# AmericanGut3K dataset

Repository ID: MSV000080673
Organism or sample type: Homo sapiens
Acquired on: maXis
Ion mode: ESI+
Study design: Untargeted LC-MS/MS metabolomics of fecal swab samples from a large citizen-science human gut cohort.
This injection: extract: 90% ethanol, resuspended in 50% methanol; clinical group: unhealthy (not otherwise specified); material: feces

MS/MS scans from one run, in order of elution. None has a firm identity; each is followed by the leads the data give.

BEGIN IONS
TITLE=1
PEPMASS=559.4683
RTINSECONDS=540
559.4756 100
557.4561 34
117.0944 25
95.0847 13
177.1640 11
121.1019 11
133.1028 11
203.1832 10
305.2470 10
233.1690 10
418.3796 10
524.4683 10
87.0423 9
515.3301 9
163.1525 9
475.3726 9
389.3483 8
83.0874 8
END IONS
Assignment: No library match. No formula scored well. Small ions: 121.1019 C9H13+, 95.0847 C7H11+.

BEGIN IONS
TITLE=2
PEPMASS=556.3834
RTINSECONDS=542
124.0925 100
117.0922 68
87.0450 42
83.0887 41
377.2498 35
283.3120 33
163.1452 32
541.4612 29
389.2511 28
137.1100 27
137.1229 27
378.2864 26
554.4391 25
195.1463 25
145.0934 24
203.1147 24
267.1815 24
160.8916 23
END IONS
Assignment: Best ion formula, uncertain: C30H54NO8+.

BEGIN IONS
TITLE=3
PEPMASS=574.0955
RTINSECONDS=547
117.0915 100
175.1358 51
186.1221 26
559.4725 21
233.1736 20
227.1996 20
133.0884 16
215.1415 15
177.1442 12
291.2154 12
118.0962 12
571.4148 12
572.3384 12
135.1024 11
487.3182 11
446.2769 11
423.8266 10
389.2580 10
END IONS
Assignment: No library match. No formula scored well. Small ions: 117.0915 C6H13O2+.

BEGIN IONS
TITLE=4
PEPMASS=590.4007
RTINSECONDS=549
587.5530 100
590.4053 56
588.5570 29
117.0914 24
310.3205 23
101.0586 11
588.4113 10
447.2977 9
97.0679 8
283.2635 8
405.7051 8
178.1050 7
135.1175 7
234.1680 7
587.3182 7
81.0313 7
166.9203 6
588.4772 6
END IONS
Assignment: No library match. No formula scored well. Small ions: 135.1175 C10H15+, 117.0914 C6H13O2+.

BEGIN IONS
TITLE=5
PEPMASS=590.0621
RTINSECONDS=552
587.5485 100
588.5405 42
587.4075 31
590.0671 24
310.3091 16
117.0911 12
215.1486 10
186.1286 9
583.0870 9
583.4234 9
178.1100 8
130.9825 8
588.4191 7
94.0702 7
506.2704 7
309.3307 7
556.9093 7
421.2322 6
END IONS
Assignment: Likely inorganic or metal-containing ion. A better scan would help confirm this.

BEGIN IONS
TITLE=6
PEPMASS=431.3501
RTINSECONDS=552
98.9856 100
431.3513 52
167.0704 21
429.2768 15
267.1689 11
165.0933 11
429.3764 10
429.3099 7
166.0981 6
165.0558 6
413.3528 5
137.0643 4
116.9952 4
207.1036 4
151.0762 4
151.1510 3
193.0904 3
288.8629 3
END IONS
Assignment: Best ion formula, uncertain: C28H47O3+. A better scan would help confirm this. Much of the strong signal is not assigned to this ion.

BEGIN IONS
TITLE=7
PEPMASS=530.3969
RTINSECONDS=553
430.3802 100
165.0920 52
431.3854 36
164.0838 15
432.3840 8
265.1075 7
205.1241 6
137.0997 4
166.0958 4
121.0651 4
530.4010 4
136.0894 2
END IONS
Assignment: Best ion formula, uncertain: C34H53NNaO2+. Another ion of the same compound would help confirm this.
Peak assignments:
- 530.4010: precursor
- 432.3840: C28H50NO2+
- 430.3802: C29H50O2+•
- 164.0838: C10H12O2+•
- 121.0651: C8H9O+

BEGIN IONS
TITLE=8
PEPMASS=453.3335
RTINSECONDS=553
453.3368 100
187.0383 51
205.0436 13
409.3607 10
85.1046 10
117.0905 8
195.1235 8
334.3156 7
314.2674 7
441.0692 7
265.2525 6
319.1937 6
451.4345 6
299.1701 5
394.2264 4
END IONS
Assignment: Best ion formula, uncertain: C30H45O3+. A better scan would help confirm this.

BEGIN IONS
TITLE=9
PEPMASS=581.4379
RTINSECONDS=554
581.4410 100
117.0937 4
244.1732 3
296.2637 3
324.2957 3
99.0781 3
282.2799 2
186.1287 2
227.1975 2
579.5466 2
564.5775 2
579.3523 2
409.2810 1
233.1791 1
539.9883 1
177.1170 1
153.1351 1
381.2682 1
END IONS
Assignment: Best ion formula, uncertain: C32H62NaO7+. A better scan would help confirm this.

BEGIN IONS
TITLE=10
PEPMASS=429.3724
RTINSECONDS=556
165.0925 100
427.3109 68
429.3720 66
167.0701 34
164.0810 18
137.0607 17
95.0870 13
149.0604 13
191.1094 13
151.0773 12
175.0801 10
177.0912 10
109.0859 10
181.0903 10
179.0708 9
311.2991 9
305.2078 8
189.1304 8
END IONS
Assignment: Composition C29H49O2+; not identified further.

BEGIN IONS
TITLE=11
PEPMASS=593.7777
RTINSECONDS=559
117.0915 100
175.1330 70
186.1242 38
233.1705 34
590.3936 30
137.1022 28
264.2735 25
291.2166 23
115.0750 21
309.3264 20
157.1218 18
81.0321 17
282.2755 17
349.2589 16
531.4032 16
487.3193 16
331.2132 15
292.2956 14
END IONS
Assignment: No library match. No formula scored well. Small ions: 117.0915 C6H13O2+.

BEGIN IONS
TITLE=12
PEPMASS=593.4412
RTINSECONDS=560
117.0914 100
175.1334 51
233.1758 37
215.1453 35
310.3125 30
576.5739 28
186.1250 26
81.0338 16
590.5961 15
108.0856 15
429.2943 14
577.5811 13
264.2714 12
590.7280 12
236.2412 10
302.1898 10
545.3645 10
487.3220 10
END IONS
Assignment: Tentatively the lipid HexCer 24:1;O3 (C30H57NO9, [M+NH4]+). A better scan would help confirm this.
Peak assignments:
- 302.1898: C22H24N+
- 233.1758: C15H23NO+•
- 175.1334: C9H19O3+
- 117.0914: C6H13O2+
- 81.0338: C5H5O+

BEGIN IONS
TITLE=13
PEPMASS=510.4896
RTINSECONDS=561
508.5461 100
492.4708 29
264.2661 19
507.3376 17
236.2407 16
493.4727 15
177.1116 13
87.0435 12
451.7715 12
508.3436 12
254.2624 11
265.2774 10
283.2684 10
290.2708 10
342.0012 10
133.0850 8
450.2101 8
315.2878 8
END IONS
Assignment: Best ion formula, uncertain: C32H64NO3+. Much of the strong signal is not assigned to this ion.

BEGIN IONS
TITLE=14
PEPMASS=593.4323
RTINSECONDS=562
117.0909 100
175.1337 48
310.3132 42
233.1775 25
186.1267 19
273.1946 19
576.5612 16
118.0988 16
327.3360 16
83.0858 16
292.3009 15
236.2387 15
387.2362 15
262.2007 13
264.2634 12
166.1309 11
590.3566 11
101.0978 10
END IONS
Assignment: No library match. No formula scored well. Small ions: 83.0858 C6H11+.

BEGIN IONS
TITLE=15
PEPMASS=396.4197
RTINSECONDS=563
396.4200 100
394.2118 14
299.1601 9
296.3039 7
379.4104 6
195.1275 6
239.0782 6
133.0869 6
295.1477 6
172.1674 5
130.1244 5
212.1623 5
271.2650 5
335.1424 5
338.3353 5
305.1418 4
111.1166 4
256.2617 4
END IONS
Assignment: Best ion formula, uncertain: C26H54NO+. A better scan would help confirm this.

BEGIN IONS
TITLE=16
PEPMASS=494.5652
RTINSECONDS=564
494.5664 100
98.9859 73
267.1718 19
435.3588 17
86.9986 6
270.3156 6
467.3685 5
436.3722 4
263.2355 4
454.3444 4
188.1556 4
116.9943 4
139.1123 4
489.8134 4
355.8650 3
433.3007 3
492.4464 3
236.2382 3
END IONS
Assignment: Best ion formula, uncertain: C34H72N+. A better scan would help confirm this. Much of the strong signal is not assigned to this ion.

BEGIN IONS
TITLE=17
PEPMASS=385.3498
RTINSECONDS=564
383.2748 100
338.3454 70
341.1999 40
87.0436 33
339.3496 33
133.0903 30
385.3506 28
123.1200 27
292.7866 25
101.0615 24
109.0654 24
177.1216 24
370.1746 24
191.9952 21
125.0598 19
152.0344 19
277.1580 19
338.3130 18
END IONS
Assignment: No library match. No formula scored well. Small ions: 125.0598 C7H9O2+, 109.0654 C7H9O+, 87.0436 C4H7O2+.

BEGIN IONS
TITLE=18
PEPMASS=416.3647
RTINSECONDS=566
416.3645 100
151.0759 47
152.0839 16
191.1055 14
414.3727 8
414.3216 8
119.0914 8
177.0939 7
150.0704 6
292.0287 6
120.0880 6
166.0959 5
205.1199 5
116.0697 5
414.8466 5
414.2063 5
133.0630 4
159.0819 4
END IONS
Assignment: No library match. No formula scored well. Small ions: 151.0759 C9H11O2+, 116.0697 C5H10NO2+.

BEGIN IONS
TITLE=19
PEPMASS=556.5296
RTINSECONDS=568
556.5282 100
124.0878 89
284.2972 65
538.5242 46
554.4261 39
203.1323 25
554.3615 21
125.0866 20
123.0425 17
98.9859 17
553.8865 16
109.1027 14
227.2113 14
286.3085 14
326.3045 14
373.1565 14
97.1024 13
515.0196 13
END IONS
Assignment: Best ion formula, uncertain: C34H70NO4+.

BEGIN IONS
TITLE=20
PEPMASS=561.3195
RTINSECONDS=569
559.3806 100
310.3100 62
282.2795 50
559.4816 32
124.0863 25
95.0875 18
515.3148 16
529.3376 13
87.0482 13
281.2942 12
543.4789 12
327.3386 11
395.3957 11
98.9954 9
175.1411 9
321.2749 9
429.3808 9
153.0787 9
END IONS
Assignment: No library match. No formula scored well. Mass differences fit CH2O2 to 515.3148. Small ions: 124.0863 C6H10N3+.

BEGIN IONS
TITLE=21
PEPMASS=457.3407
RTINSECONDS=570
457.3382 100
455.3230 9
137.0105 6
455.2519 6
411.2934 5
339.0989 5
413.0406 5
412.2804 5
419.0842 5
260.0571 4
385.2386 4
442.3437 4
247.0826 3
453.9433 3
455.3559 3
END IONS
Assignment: Best ion formula, uncertain: C28H45N2O3+. A better scan would help confirm this.

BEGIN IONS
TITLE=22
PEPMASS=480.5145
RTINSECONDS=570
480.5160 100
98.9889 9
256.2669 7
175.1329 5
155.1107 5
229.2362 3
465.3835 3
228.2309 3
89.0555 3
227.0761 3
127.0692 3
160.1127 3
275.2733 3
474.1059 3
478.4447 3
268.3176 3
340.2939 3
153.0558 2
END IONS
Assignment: Best ion formula, uncertain: C32H66NO+. A better scan would help confirm this.

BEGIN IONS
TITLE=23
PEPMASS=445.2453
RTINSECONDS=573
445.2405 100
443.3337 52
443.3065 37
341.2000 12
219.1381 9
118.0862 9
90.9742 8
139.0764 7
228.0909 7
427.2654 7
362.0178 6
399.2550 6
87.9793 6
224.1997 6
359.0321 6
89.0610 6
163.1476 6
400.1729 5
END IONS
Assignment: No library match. No formula scored well. Small ions: 163.1476 C12H19+, 118.0862 C5H12NO2+.

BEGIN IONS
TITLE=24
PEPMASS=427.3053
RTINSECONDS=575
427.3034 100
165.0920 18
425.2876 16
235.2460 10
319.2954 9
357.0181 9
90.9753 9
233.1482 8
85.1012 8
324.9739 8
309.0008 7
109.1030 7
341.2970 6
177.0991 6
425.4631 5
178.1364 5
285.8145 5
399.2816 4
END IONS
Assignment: Best ion formula, uncertain: C22H44NaO6+. A better scan would help confirm this.

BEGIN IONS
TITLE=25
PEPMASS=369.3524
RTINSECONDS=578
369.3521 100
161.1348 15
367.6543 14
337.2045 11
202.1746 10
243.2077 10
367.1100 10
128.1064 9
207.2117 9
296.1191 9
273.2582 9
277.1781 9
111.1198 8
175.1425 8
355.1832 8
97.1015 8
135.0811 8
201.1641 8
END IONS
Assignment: Composition C27H45+; not identified further. A better scan would help confirm this.
